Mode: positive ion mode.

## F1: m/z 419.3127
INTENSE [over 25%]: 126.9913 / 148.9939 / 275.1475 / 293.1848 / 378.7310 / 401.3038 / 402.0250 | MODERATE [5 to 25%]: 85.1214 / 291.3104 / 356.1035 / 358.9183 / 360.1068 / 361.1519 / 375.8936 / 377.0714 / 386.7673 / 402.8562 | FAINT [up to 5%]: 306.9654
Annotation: Ion formula probably C26H43O4+. This scan alone may not settle the call. Much of the strong signal is not assigned to this ion. Retention 1.7 min.

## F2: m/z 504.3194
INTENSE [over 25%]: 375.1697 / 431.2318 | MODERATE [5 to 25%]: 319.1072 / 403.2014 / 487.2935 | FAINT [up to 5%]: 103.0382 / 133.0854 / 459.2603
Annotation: Ion formula probably C29H47NO4P+. Confidence 0.59. Retention 2.6 min.
Ranked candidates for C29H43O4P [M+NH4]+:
CC(C)(C)c1cc2c(c(C(C)(C)C)c1)OP(=O)(O)Oc1c(cc(C(C)(C)C)cc1C(C)(C)C)C2 (0.29)
not listed (0.71)
Peaks:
m/z 319.1072 C17H20O4P+
m/z 375.1697 C21H28O4P+
m/z 403.2014 C23H32O4P+
m/z 431.2318 C25H36O4P+ loss of C4H11N
m/z 487.2935 C29H44O4P+ loss of NH3

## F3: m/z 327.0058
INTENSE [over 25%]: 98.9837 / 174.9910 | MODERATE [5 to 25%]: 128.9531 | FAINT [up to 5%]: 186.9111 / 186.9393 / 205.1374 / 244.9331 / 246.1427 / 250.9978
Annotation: Ion formula probably C9H19Cl3O4P+. Retention 2.1 min.

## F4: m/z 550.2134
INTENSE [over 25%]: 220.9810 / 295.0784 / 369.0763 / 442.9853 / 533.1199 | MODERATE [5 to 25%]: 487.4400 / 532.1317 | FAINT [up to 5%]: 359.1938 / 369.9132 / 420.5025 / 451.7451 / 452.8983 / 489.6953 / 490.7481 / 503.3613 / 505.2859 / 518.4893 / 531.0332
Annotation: Reads as siloxane background ion. This scan alone may not settle the call. Confidence 0.93. Retention 2.5 min.

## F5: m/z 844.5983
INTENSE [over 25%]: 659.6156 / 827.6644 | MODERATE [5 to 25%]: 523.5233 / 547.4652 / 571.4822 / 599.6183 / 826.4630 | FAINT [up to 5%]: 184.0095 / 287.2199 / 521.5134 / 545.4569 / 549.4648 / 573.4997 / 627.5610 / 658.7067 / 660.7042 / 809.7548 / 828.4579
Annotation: Composition C46H87NO10P+; not identified further. Likely class: Glycerophospholipids. This scan alone may not settle the call. Confidence 0.96. Retention 2.9 min.
Peaks:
m/z 571.4822 C34H68O4P+
m/z 659.6156 C40H83O6+

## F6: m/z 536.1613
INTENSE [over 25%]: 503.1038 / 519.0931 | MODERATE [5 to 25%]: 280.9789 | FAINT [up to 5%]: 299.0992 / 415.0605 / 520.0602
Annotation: Reads as siloxane background ion. This scan alone may not settle the call. Confidence 0.93. Retention 2.2 min.

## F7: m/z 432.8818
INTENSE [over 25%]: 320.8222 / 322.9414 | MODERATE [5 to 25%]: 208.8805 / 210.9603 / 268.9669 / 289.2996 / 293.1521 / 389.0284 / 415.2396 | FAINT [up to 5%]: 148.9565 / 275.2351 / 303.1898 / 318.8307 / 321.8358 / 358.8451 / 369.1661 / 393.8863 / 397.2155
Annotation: Reads as inorganic or metal-containing ion. This scan alone may not settle the call. Confidence 0.78. Retention 2.0 min.

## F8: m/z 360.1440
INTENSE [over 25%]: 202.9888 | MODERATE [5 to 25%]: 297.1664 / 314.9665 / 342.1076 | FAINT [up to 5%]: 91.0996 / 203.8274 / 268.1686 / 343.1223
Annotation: Tentative formulas, best first: C19H23ClN3O2+ (score 0.17, explains 42%). Retention 2.7 min.

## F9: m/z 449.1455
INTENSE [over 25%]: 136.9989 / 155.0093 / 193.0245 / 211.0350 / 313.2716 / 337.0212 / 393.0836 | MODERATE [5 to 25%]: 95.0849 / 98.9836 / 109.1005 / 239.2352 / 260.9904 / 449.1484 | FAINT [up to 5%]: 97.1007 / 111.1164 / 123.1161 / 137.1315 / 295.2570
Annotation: Ion formula probably C19H31O8P2+. This scan alone may not settle the call. Confidence 0.71. Retention 2.7 min.
Ranked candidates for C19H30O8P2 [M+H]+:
CC(C)(C)c1ccc(OP2(=O)OCC3(COP(=O)(O)OC3)CO2)c(C(C)(C)C)c1 (0.32)
not listed (0.68)
Peaks:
m/z 95.0849 C7H11+
m/z 98.9836 H4O4P+
m/z 109.1005 C8H13+
m/z 136.9989 C3H6O4P+
m/z 155.0093 C3H8O5P+
m/z 193.0245 C6H10O5P+
m/z 239.2352 C16H31O+
m/z 260.9904 C5H11O8P2+
m/z 337.0212 C11H15O8P2+
m/z 393.0836 C15H23O8P2+ loss of C4H8
m/z 449.1484 C19H31O8P2+ (precursor)

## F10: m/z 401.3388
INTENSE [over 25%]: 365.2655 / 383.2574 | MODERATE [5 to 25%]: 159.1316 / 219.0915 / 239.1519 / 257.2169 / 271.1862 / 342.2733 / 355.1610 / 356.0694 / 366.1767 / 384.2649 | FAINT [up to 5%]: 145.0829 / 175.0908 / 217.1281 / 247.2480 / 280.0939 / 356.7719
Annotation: Composition C27H45O2+; not identified further. This scan alone may not settle the call. Much of the strong signal is not assigned to this ion. Retention 2.5 min.

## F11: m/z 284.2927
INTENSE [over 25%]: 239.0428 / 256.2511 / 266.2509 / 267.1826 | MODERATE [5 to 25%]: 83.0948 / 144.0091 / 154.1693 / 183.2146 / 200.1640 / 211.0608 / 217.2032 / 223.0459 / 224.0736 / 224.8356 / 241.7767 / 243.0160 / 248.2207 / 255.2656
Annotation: Ion formula probably C18H38NO+. Much of the strong signal is not assigned to this ion. Retention 2.1 min.

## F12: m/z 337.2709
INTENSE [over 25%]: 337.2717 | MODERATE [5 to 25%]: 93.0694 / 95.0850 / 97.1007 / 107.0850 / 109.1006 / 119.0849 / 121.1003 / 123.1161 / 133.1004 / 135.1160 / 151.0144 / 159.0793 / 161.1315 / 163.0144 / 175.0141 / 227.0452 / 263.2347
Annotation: A weak lead: MG 18:2, C21H38O4, [M+H-H2O]+. Confidence 0.69. Retention 2.9 min.
Peaks:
m/z 93.0694 C7H9+
m/z 95.0850 C7H11+
m/z 97.1007 C7H13+
m/z 107.0850 C8H11+
m/z 109.1006 C8H13+
m/z 119.0849 C9H11+
m/z 121.1003 C9H13+
m/z 123.1161 C9H15+
m/z 133.1004 C10H13+
m/z 135.1160 C10H15+
m/z 159.0793 C11H11O+
m/z 161.1315 C12H17+
m/z 263.2347 C18H31O+ loss of C3H6O2
m/z 337.2717 C21H37O3+ (precursor)

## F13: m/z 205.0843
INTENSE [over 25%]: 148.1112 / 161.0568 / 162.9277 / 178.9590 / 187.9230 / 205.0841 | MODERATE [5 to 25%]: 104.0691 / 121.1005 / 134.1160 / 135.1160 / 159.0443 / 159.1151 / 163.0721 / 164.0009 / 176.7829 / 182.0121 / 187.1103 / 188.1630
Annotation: Precursor loses C2H6O to 159.0443. Low-mass fragments fit 121.1005 C9H13+. Retention 2.1 min.

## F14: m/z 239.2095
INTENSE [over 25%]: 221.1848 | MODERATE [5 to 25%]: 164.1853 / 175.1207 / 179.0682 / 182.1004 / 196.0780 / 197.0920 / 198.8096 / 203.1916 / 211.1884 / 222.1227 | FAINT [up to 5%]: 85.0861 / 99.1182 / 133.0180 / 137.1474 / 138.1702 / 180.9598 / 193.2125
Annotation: Composition C14H27N2O+; not identified further. This scan alone may not settle the call. Much of the strong signal is not assigned to this ion. Retention 2.2 min.

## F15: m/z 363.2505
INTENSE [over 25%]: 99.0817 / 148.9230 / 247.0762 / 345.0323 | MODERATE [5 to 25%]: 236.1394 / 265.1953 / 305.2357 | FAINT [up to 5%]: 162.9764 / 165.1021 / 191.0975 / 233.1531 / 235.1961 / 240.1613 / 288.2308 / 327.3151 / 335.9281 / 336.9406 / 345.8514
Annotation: Ion formula probably C22H35O4+. This scan alone may not settle the call. Much of the strong signal is not assigned to this ion. Retention 1.6 min.

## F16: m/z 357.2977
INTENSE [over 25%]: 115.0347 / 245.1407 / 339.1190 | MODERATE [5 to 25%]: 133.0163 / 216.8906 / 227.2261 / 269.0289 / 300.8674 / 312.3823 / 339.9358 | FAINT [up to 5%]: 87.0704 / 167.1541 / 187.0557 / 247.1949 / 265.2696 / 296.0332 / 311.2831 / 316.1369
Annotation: Ion formula probably C21H41O4+. This scan alone may not settle the call. Much of the strong signal is not assigned to this ion. Retention 1.7 min.

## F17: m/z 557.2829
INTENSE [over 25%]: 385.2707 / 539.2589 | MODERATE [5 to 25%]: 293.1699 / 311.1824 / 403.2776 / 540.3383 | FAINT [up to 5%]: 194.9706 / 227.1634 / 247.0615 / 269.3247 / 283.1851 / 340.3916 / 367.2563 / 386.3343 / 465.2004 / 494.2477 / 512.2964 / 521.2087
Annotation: Likely the lipid LPG 22:6 (C28H45O9P, [M+H]+). This scan alone may not settle the call. Confidence 0.79. Retention 2.7 min.
Peaks:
m/z 311.1824 C17H27O5+
m/z 385.2707 C25H37O3+

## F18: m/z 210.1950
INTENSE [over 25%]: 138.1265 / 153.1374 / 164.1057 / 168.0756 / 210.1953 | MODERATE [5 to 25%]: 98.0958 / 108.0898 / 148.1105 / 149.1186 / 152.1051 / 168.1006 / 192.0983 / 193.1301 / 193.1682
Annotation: Ion formula probably C12H24N3+. Confidence 0.56. Retention 1.6 min.
Peaks:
m/z 98.0958 C6H12N+
m/z 138.1265 C9H16N+ loss of C3H8N2
m/z 149.1186 C10H15N+•
m/z 153.1374 C9H17N2+ loss of C3H7N
m/z 193.1682 C12H21N2+ loss of NH3
m/z 210.1953 C12H24N3+ (precursor)

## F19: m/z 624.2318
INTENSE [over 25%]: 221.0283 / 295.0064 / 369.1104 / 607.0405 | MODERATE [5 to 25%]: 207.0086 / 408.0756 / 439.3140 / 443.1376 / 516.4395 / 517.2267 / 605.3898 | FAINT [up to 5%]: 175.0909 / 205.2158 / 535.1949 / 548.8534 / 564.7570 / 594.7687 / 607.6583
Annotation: Reads as siloxane background ion. This scan alone may not settle the call. Confidence 0.93. Retention 1.7 min.

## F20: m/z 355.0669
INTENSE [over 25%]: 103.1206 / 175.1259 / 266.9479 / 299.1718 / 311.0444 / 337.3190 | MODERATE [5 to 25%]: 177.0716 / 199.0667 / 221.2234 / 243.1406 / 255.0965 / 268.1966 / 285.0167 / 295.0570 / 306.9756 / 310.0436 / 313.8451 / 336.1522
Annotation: Reads as siloxane background ion. This scan alone may not settle the call. Confidence 0.93. Retention 2.1 min.

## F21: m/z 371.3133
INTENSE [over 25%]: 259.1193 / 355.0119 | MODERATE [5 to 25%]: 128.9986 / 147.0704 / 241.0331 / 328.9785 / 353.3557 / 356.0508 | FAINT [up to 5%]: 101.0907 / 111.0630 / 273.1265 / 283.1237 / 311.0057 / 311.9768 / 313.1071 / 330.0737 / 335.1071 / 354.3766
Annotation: Composition C22H43O4+; not identified further. This scan alone may not settle the call. Much of the strong signal is not assigned to this ion. Retention 1.7 min.

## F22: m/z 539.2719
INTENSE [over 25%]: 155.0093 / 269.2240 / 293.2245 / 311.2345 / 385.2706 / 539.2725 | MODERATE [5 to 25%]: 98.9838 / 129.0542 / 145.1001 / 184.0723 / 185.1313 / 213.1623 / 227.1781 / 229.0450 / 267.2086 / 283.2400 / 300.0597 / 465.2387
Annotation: Ion formula probably C28H44O8P+. This ion alone may not settle the call. Confidence 0.67. Retention 2.9 min.
Peaks:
m/z 98.9838 H4O4P+
m/z 129.0542 C6H9O3+
m/z 145.1001 C11H13+
m/z 155.0093 C3H8O5P+
m/z 184.0723 C9H12O4+•
m/z 185.1313 C14H17+
m/z 213.1623 C16H21+
m/z 227.1781 C17H23+
m/z 229.0450 C6H14O7P+
m/z 267.2086 C20H27+
m/z 269.2240 C20H29+
m/z 283.2400 C21H31+
m/z 293.2245 C22H29+
m/z 311.2345 C22H31O+
m/z 385.2706 C25H37O3+
m/z 465.2387 C25H38O6P+ loss of C3H6O2
m/z 539.2725 C28H44O8P+ (precursor)

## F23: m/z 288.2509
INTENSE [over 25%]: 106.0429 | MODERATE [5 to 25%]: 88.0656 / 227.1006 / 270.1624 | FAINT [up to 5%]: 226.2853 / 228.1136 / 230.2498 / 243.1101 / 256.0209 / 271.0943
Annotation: Ion formula probably C16H34NO3+. Much of the strong signal is not assigned to this ion. Retention 2.9 min.

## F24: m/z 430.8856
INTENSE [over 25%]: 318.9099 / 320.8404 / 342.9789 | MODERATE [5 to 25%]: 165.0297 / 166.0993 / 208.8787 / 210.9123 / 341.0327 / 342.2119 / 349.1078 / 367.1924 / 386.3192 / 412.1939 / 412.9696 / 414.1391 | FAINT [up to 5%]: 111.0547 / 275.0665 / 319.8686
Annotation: Reads as inorganic or metal-containing ion. This scan alone may not settle the call. Confidence 0.77. Retention 1.8 min.

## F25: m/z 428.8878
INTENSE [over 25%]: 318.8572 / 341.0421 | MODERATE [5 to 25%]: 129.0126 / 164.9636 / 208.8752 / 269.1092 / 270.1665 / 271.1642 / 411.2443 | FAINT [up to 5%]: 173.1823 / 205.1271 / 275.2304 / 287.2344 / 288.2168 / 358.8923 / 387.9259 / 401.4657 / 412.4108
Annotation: Composition C9H16Cl6O4P+; not identified further. This scan alone may not settle the call. Much of the strong signal is not assigned to this ion. Retention 2.0 min.

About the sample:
Source: Mus musculus
Preparation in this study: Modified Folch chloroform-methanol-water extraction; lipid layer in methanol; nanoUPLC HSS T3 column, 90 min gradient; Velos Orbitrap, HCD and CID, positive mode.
Material: lung
Strain: C57BL/6J
Method: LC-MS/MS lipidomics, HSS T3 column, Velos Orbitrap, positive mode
Dataset: Lipidomics reveals dramatic lipid compositional changes in the maturing postnatal lung
